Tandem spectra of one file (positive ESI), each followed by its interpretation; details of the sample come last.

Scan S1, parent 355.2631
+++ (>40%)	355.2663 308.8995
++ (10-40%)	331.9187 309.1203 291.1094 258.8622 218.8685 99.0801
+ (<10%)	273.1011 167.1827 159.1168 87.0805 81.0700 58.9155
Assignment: Composition C24H35O2+; not identified further. A better scan would help confirm this. RT 272 s.

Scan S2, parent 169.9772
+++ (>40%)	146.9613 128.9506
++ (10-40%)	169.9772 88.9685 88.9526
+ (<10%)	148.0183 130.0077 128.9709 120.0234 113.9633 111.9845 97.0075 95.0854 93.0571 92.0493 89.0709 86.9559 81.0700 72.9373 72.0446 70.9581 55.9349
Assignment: Reads as inorganic or metal-containing ion. RT 271 s.

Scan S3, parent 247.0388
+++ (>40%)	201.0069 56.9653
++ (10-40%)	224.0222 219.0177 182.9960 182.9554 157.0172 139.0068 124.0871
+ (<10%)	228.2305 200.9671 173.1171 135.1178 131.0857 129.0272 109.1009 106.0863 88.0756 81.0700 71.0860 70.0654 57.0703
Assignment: Small ions: 88.0756 C4H10NO+, 81.0700 C6H9+, 57.0703 C4H9+. Formula: undetermined. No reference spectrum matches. RT 266 s.

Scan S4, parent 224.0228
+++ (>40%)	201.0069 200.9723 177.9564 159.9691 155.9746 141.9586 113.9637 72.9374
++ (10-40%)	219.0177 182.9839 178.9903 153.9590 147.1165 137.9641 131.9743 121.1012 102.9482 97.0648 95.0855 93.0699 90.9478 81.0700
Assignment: Reads as inorganic or metal-containing ion. RT 267 s.

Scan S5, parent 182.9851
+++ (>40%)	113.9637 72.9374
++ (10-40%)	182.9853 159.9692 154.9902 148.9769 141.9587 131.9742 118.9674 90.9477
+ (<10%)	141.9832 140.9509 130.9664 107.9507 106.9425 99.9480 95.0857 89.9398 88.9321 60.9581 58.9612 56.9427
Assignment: Reads as inorganic or metal-containing ion. RT 268 s.

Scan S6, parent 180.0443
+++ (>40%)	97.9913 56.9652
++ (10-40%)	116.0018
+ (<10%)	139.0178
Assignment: Likely calcium adduct ion: CaC6H10N3O+. RT 267 s.

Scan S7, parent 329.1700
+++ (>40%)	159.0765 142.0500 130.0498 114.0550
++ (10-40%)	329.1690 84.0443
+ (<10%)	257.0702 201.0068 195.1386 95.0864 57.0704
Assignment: Candidate ion formulas, none certain: C15H25N2O6+ (score 0.68, explains 80%). Top candidate: [M+H]+ of C15H24N2O6. Assuming C15H25N2O6+: fragments: 159.0765 C6H11N2O3+, 130.0498 C5H8NO3+. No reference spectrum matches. RT 265 s.

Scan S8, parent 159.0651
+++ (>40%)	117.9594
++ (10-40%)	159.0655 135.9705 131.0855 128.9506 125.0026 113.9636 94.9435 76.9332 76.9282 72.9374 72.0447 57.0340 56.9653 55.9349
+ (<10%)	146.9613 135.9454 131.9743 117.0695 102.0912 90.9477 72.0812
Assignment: C7H11O4+; most likely C7H10O4 as [M+H]+. No structure assigned. Much of the strong signal is not assigned to this ion. RT 268 s.

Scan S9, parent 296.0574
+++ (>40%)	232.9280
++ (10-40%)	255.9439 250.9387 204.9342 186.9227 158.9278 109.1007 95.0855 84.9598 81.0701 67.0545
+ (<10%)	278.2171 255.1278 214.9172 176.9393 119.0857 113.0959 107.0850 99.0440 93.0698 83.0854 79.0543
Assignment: Reads as inorganic or metal-containing ion. RT 267 s.

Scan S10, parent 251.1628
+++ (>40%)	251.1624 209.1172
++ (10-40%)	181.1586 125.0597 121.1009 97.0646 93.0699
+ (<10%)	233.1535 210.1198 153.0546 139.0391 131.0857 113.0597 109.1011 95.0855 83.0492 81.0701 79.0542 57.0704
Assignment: Mass differences fit C3H6 to 209.1172. Tentative composition C15H23O3+. Another ion of the same compound would help confirm this. RT 269 s.

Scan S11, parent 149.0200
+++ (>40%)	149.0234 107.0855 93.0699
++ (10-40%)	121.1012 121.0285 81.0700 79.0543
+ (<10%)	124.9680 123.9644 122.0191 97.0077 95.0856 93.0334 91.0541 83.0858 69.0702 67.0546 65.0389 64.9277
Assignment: Small ions: 65.0389 C5H5+. Formula: undetermined. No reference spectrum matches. RT 270 s.

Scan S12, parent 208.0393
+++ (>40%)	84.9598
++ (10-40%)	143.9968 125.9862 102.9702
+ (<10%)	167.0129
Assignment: Likely calcium adduct ion: CaC7H10N3O2+. RT 268 s.

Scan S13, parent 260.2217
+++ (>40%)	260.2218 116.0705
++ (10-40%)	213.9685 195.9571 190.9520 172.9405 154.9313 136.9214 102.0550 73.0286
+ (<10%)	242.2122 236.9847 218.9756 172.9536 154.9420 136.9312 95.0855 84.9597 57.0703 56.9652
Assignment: Peaks explained: 116.0705 C5H10NO2+, 102.0550 C4H8NO2+, 73.0286 C3H5O2+. Likely CCCCCCCCCCNC(C(=O)O)C(C)O or a close isomer (C14H29NO3, [M+H]+). RT 267 s.

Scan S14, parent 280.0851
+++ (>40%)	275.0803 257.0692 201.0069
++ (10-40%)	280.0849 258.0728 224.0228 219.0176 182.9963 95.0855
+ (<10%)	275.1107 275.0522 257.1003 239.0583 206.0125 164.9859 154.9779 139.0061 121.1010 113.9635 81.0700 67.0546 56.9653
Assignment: Reads as metal adduct ion. RT 266 s.

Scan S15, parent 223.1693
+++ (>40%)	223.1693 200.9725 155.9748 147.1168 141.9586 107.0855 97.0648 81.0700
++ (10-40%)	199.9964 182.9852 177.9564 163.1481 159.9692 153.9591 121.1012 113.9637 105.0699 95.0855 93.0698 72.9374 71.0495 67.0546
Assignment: Mass differences fit C2H4O2 to 163.1481. Tentative composition C14H23O2+. RT 268 s.

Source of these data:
Species: Mus musculus
MS platform: Q Exactive
Study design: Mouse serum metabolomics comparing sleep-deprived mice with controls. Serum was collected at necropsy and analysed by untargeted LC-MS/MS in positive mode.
Strain: C57BL/6N
Extract: methanol-water (4:1)
Health: healthy
Treatment: control (no sleep deprivation)
Material: serum
Method: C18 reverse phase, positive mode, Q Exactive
Project: ONR Primary - plasma
Keywords: sleep, GNPS, plasma, metabolomics
